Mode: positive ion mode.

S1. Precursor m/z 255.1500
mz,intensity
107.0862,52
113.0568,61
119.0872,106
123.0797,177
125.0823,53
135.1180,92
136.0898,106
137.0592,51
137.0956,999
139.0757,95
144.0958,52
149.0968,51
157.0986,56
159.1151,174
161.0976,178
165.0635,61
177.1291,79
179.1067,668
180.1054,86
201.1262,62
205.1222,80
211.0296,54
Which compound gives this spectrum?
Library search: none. Tentative formulas, best first: C14H24O2P+ 0.47. Fragments with one fitting formula: 135.1180 C10H15+, 107.0862 C8H11+. Eluted at 4.4 min.

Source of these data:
MS platform: impact
Run details: method: injection 10 uL; material: sea spray aerosol; extract: aerosol headspace collection
Data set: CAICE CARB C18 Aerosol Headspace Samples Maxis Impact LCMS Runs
Keywords: CAICE
Repository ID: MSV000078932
